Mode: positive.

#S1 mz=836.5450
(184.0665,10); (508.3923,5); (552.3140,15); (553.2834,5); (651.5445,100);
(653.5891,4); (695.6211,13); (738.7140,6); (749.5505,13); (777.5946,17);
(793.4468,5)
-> Best ion formula, uncertain: C46H79NO10P+. A better scan would help confirm this. Confidence 0.70. RT = 4683 s.
Annotated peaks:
m/z 508.3923 C30H55NO3P+
m/z 651.5445 C40H76O4P+
m/z 653.5891 C44H77O3+
m/z 749.5505 C44H78O7P+

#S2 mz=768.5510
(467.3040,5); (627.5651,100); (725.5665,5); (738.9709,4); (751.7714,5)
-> Best ion formula, uncertain: C43H79NO8P+. Confidence 0.71. RT = 4447 s

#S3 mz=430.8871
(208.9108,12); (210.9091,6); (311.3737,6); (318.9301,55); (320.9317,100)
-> Reads as inorganic or metal-containing ion. Confidence 0.65. RT = 4668 s

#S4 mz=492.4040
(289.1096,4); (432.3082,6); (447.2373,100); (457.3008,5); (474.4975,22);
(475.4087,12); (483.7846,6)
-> Best ion formula, uncertain: C30H54NO4+. A better scan would help confirm this. Much of the strong signal is not assigned to this ion. RT = 4535 s

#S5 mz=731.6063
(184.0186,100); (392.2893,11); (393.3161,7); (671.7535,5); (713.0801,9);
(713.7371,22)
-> Best ion formula, uncertain: C41H84N2O6P+. A better scan would help confirm this. RT = 4676 s

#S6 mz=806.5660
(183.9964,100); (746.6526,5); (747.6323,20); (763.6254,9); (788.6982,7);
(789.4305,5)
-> Best ion formula, uncertain: C46H81NO8P+. A better scan would help confirm this. RT = 4577 s

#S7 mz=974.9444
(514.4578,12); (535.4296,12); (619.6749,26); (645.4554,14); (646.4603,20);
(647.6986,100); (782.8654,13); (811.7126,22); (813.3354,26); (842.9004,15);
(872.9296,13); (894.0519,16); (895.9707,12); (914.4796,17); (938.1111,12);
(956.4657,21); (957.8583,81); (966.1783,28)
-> Best ion formula, uncertain: C63H124NO5+. A better scan would help confirm this. RT = 4493 s

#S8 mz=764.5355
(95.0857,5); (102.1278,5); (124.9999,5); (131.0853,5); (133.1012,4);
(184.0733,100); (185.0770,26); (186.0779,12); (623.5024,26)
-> Small ions: 131.0853 C10H11+, 102.1278 C6H16N+, 95.0857 C7H11+. RT = 4528 s

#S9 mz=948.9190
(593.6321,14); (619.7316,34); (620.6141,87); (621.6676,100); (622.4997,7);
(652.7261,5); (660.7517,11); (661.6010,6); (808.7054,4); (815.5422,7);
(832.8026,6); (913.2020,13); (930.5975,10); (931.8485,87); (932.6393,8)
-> Best ion formula, uncertain: C61H120NO5+. What was isolated is the M+2 isotope of that ion. RT = 4463 s

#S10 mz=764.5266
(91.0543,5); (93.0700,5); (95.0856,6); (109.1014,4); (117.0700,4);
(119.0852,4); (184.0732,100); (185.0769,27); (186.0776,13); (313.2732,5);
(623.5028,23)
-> Small ions: 95.0856 C7H11+, 93.0700 C7H9+, 91.0543 C7H7+. RT = 4676 s

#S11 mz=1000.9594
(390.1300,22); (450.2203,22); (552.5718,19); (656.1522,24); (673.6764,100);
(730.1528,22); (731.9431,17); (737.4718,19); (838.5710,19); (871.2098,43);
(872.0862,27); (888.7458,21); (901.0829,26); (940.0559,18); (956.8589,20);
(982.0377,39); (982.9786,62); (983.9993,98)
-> Best ion formula, uncertain: C65H126NO5+. RT = 4494 s

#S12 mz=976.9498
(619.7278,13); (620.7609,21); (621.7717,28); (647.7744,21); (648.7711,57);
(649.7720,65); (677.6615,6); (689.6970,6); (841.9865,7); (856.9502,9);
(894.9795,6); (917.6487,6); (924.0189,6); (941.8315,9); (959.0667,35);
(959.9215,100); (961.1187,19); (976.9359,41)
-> Best ion formula, uncertain: C63H124NO5+. What was isolated is the M+2 isotope of that ion. RT = 4496 s

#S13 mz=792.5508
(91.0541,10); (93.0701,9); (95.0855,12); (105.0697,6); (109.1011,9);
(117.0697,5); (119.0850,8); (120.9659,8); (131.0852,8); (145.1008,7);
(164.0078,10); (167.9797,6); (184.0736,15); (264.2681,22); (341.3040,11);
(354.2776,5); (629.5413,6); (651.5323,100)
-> The ion is C45H79NO8P+. RT = 4698 s

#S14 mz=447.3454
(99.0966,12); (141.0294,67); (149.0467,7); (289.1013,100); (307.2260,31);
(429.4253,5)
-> Best ion formula, uncertain: C28H47O4+. Another ion of the same compound would help confirm this. Much of the strong signal is not assigned to this ion. RT = 4592 s

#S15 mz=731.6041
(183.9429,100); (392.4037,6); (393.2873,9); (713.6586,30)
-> Best ion formula, uncertain: C41H84N2O6P+. A better scan would help confirm this. Much of the strong signal is not assigned to this ion. RT = 4480 s

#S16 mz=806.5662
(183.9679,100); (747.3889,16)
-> Best ion formula, uncertain: C46H81NO8P+. Much of the strong signal is not assigned to this ion. RT = 4514 s

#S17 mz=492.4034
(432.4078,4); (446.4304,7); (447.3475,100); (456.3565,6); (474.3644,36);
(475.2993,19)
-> Best ion formula, uncertain: C30H54NO4+. Confidence 0.53. RT = 4473 s.
Annotated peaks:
m/z 447.3475 C28H47O4+

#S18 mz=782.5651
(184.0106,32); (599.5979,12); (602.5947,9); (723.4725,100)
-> Best ion formula, uncertain: C44H81NO8P+. Much of the strong signal is not assigned to this ion. RT = 4472 s

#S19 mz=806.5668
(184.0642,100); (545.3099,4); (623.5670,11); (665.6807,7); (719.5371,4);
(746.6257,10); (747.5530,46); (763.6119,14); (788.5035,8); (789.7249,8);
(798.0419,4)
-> Best ion formula, uncertain: C46H81NO8P+. Confidence 0.56. RT = 4655 s.
Annotated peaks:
m/z 719.5371 C43H76O6P+
m/z 747.5530 C44H78NO6P+•

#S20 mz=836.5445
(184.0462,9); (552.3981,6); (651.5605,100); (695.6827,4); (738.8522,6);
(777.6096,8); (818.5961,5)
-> Best ion formula, uncertain: C46H79NO10P+. A better scan would help confirm this. Confidence 0.62. RT = 4621 s

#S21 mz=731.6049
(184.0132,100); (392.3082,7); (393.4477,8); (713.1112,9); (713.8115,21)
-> A weak lead: SM 36:1;O2, C41H84N2O6P, [M]+. Confidence 0.56. RT = 4546 s

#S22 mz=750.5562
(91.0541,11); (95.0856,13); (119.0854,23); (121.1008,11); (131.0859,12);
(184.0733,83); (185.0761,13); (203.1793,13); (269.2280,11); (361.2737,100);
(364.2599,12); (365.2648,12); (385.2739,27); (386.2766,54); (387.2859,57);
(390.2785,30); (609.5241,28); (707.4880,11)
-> Small ions: 131.0859 C10H11+, 121.1008 C9H13+, 119.0854 C9H11+, 95.0856 C7H11+, 91.0541 C7H7+. RT = 4559 s

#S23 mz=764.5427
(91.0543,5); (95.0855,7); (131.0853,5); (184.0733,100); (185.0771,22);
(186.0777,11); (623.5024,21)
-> Small ions: 131.0853 C10H11+, 95.0855 C7H11+. RT = 4610 s

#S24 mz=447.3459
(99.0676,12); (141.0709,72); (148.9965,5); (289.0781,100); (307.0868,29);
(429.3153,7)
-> Best ion formula, uncertain: C28H47O4+. A better scan would help confirm this. Much of the strong signal is not assigned to this ion. RT = 4724 s

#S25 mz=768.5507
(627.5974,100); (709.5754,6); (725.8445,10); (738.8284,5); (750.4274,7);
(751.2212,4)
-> Best ion formula, uncertain: C43H79NO8P+. Confidence 0.71. RT = 4511 s.
Annotated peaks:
m/z 627.5974 C42H77NO2+•

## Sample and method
Organism: Mus musculus
Mass spectrometer: LTQ Orbitrap Velos
Strain: C57BL/6J
Time: 2 days
Treatment: West Nile virus E218A mutant
Method: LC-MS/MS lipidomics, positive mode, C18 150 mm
Extract: MPLEx chloroform/methanol, lipid phase
Material: brain cortex
Data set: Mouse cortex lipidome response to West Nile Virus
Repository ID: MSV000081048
